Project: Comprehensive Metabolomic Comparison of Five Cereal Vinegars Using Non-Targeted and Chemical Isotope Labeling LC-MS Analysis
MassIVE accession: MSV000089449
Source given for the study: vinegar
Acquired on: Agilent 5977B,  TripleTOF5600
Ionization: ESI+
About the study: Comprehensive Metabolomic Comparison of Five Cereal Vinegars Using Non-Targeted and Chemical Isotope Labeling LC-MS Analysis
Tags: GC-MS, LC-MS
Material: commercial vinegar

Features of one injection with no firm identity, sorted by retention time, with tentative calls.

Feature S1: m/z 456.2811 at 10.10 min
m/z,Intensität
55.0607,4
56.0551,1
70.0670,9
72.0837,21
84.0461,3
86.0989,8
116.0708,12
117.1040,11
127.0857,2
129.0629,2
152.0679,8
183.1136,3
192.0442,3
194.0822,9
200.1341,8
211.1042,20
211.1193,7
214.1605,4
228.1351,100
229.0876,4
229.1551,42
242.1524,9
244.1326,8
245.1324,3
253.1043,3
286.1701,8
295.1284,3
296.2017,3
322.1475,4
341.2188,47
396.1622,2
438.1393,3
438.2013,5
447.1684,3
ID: Tentative composition C21H38N5O6+. This scan alone may not settle the call. Confidence 0.71.
Fragment ions: m/z 116.0708 C5H10NO2+ | m/z 194.0822 C10H12NO3+ | m/z 211.1042 C5H15N4O5+ | m/z 214.1605 C15H20N+ | m/z 228.1351 C10H18N3O3+ | m/z 229.1551 C11H21N2O3+ | m/z 244.1326 C15H18NO2+ | m/z 286.1701 C8H24N5O6+ | m/z 341.2188 C16H29N4O4+

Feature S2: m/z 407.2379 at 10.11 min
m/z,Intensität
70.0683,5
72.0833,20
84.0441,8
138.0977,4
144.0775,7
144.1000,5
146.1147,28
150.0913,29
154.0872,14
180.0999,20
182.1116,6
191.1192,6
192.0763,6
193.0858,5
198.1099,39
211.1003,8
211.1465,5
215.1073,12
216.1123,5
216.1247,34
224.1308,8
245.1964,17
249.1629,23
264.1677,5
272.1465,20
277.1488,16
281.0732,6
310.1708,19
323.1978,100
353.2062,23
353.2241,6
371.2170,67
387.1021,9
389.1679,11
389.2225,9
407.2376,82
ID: Precursor loses 2 H2O to 371.2170, 3 H2O to 353.2062. Fragments with one fitting formula: 154.0872 C8H12NO2+, 84.0441 C4H6NO+. No formula scored well. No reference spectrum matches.

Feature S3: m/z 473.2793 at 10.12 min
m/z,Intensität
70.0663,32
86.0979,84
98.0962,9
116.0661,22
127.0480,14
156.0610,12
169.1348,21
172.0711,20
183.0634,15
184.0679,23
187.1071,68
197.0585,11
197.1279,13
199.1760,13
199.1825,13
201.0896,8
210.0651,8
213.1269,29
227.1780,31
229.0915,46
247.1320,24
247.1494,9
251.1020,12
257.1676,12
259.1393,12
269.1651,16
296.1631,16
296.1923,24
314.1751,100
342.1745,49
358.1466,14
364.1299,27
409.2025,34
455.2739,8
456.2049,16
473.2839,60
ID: Fragments with one fitting formula: 169.1348 C9H17N2O+, 98.0962 C6H12N+, 70.0663 C4H8N+. No formula scored well. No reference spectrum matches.
